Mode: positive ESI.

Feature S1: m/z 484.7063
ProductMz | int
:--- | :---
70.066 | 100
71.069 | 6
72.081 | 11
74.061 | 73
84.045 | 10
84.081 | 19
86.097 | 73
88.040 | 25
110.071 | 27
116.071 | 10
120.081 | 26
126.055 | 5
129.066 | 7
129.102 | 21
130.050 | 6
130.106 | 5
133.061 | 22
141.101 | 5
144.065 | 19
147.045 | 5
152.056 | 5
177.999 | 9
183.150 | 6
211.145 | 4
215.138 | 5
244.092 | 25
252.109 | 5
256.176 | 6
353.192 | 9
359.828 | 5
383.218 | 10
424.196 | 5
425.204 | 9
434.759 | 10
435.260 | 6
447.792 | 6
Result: Small ions: 144.065 C6H10NO3+, 130.050 C5H8NO3+, 129.102 C6H13N2O+, 126.055 C6H8NO2+, 120.081 C8H10N+, 116.071 C5H10NO2+, 110.071 C5H8N3+, 88.040 C3H6NO2+, 86.097 C5H12N+, 84.081 C5H10N+, 84.045 C4H6NO+, 74.061 C3H8NO+, 72.081 C4H10N+, 70.066 C4H8N+. Often a marker: 120.081 (phenylalanine immonium), 110.071 (histidine immonium), 86.097 (leucine or isoleucine immonium); isomers are possible. Formula: undetermined. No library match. tR 450 s.

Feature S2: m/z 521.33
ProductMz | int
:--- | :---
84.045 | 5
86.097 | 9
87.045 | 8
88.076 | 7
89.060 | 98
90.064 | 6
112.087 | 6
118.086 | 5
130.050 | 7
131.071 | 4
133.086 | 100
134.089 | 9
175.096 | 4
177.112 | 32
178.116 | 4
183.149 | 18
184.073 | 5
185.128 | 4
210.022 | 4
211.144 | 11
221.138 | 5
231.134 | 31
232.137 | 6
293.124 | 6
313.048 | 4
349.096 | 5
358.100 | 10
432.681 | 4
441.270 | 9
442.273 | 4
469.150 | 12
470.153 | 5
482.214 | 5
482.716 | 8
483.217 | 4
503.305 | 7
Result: Small ions: 133.086 C6H13O3+, 130.050 C5H8NO3+, 112.087 C5H10N3+, 89.060 C4H9O2+, 88.076 C4H10NO+, 87.045 C4H7O2+, 86.097 C5H12N+, 84.045 C4H6NO+. Often a marker: 133.086 (polyethylene glycol unit), 89.060 (polyethylene glycol unit); isomers are possible. Formula: undetermined. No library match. tR 451 s.

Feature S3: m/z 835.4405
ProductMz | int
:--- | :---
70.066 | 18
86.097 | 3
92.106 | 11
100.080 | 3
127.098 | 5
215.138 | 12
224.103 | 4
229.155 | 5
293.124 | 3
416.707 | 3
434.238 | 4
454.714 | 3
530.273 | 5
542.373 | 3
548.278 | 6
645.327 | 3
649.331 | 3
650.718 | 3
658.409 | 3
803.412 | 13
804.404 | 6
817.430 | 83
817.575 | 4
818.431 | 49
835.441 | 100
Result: Small ions: 127.098 C5H11N4+, 70.066 C4H8N+. Often a marker: 70.066 (proline immonium); isomers are possible. Formula: undetermined. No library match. tR 451 s.

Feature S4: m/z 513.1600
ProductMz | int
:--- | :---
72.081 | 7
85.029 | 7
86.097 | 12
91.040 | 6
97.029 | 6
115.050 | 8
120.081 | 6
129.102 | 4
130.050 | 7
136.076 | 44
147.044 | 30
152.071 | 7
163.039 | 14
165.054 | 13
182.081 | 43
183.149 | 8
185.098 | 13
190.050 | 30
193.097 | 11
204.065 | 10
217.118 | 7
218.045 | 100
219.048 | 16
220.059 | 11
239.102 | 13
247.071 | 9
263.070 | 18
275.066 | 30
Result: Small ions: 152.071 C8H10NO2+, 136.076 C8H10NO+, 130.050 C5H8NO3+, 120.081 C8H10N+, 115.050 C4H7N2O2+, 97.029 C5H5O2+, 91.040 C3H7O3+, 86.097 C5H12N+, 85.029 C4H5O2+, 72.081 C4H10N+. Often a marker: 136.076 (tyrosine immonium); isomers are possible. Formula: undetermined. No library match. tR 452 s.

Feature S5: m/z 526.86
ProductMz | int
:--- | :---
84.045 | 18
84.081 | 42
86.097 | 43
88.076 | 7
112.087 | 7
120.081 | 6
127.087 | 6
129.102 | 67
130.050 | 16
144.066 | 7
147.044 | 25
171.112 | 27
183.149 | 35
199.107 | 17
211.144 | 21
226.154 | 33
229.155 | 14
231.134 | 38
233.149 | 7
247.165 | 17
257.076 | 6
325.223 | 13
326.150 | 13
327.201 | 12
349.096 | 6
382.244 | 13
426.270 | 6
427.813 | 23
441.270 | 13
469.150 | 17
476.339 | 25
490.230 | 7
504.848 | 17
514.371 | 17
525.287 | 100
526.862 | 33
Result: Small ions: 144.066 C6H10NO3+, 130.050 C5H8NO3+, 129.102 C6H13N2O+, 127.087 C6H11N2O+, 120.081 C8H10N+, 112.087 C5H10N3+, 88.076 C4H10NO+, 86.097 C5H12N+, 84.081 C5H10N+, 84.045 C4H6NO+. Often a marker: 86.097 (leucine or isoleucine immonium), 84.081 (lysine or pipecolate immonium), 84.045 (glutamate or glutamine fragment); isomers are possible. Formula: undetermined. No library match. tR 452 s.

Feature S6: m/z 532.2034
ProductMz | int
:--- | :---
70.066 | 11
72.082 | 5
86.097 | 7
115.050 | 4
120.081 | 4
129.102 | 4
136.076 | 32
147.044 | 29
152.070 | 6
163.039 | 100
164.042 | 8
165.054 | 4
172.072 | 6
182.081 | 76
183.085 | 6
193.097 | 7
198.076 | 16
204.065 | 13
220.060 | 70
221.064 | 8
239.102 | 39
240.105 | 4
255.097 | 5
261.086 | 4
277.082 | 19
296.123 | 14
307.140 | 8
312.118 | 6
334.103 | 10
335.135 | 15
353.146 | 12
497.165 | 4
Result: Small ions: 172.072 C6H10N3O3+, 136.076 C8H10NO+, 86.097 C5H12N+, 70.066 C4H8N+. Often a marker: 136.076 (tyrosine immonium); isomers are possible. Formula: undetermined. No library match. tR 452 s.

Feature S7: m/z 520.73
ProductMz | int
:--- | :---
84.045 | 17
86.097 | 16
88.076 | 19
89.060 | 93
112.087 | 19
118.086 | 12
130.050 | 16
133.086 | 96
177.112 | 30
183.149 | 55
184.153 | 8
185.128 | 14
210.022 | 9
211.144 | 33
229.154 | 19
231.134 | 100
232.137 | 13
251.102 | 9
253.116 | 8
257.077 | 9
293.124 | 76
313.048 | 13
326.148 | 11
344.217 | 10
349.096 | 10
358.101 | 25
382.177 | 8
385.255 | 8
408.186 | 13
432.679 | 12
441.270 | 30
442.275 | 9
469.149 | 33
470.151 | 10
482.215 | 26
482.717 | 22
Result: Small ions: 133.086 C6H13O3+, 130.050 C5H8NO3+, 118.086 C5H12NO2+, 112.087 C5H10N3+, 89.060 C4H9O2+, 88.076 C4H10NO+, 86.097 C5H12N+, 84.045 C4H6NO+. Often a marker: 133.086 (polyethylene glycol unit), 89.060 (polyethylene glycol unit), 86.097 (leucine or isoleucine immonium); isomers are possible. Formula: undetermined. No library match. tR 452 s.

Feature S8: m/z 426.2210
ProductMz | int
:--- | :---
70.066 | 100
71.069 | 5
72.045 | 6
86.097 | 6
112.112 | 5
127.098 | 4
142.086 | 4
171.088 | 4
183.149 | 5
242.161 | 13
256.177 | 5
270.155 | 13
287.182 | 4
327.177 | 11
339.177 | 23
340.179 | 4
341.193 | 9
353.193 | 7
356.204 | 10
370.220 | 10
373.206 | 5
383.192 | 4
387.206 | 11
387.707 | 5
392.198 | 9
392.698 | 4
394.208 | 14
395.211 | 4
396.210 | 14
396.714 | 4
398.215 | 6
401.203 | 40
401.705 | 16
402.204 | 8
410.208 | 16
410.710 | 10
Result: Small ions: 86.097 C5H12N+, 72.045 C3H6NO+, 70.066 C4H8N+. Often a marker: 70.066 (proline immonium); isomers are possible. Formula: undetermined. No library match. tR 453 s.

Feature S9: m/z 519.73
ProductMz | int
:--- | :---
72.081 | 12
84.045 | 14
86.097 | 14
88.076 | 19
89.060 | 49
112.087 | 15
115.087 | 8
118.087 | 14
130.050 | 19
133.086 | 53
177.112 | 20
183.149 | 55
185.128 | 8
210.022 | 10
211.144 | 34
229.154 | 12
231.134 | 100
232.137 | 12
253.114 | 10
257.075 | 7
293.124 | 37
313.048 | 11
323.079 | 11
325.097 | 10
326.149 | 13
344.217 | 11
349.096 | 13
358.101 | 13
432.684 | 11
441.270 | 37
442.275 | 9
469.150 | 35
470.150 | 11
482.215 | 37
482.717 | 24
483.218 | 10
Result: Small ions: 133.086 C6H13O3+, 130.050 C5H8NO3+, 118.087 C5H12NO2+, 115.087 C5H11N2O+, 112.087 C5H10N3+, 89.060 C4H9O2+, 88.076 C4H10NO+, 86.097 C5H12N+, 84.045 C4H6NO+, 72.081 C4H10N+. Often a marker: 133.086 (polyethylene glycol unit), 89.060 (polyethylene glycol unit); isomers are possible. Formula: undetermined. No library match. tR 453 s.

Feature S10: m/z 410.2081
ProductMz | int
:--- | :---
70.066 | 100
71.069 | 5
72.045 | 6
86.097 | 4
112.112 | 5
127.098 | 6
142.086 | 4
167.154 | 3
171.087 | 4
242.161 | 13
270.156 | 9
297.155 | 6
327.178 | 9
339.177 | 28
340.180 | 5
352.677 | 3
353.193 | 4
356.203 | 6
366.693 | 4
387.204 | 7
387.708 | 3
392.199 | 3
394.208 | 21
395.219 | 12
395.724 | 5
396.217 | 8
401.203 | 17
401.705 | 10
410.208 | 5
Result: Small ions: 127.098 C5H11N4+, 72.045 C3H6NO+, 70.066 C4H8N+. Often a marker: 70.066 (proline immonium); isomers are possible. Formula: undetermined. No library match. tR 453 s.

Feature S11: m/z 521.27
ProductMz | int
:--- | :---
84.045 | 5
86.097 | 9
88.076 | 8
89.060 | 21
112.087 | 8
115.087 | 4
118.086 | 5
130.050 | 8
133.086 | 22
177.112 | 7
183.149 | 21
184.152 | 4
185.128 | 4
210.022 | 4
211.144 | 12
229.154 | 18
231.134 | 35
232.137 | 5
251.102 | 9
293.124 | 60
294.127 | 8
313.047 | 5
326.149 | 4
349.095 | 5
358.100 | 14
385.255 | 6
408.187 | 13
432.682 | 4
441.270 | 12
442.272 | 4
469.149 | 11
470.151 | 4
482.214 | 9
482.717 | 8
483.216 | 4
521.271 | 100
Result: Small ions: 133.086 C6H13O3+, 130.050 C5H8NO3+, 118.086 C5H12NO2+, 115.087 C5H11N2O+, 112.087 C5H10N3+, 89.060 C4H9O2+, 88.076 C4H10NO+, 86.097 C5H12N+, 84.045 C4H6NO+. Often a marker: 133.086 (polyethylene glycol unit), 89.060 (polyethylene glycol unit); isomers are possible. Formula: undetermined. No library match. tR 453 s.

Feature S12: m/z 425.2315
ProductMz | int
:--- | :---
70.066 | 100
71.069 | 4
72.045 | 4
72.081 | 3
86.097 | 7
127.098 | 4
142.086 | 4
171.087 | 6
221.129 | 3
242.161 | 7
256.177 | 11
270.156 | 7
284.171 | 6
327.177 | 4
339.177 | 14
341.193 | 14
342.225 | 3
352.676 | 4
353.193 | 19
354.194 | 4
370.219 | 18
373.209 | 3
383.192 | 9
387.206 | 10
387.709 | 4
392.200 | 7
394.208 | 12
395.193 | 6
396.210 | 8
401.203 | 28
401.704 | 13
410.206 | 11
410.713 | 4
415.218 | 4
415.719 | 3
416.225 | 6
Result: Small ions: 86.097 C5H12N+, 70.066 C4H8N+. Often a marker: 70.066 (proline immonium); isomers are possible. Formula: undetermined. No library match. tR 454 s.

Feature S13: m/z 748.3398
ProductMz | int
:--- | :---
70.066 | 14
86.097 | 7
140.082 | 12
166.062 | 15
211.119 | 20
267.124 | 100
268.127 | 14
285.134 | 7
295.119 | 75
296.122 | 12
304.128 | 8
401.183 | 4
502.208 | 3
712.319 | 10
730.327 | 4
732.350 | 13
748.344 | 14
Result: Small ions: 140.082 C6H10N3O+, 86.097 C5H12N+, 70.066 C4H8N+. Formula: undetermined. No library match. tR 455 s.

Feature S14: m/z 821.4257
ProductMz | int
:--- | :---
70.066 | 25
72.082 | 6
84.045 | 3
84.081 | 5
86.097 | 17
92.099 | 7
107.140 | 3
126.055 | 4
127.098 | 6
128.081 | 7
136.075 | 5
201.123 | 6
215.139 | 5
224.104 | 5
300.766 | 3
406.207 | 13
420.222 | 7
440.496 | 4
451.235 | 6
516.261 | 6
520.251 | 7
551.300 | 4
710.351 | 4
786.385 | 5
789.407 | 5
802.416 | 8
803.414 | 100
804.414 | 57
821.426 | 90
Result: Small ions: 86.097 C5H12N+, 84.081 C5H10N+, 70.066 C4H8N+. Often a marker: 86.097 (leucine or isoleucine immonium), 70.066 (proline immonium); isomers are possible. Formula: undetermined. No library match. tR 455 s.

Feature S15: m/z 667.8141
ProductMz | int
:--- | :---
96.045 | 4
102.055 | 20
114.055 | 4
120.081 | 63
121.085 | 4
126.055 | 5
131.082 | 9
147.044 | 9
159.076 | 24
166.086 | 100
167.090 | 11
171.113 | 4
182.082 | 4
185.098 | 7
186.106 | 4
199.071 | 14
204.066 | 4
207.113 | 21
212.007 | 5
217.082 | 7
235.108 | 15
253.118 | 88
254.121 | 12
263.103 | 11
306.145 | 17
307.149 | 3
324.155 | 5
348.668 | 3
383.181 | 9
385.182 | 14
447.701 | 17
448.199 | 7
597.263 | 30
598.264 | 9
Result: Small ions: 131.082 C5H11N2O2+, 120.081 C8H10N+, 102.055 C4H8NO2+. Often a marker: 120.081 (phenylalanine immonium); isomers are possible. Formula: undetermined. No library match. tR 456 s.

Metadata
Source: Theonella swinhoei
Acquired on: Q Exactive
Preparation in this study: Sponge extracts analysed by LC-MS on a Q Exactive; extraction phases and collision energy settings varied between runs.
Sample metadata: material: sponge tissue
Dataset: Theonella swinhoei (white chemotype)
MassIVE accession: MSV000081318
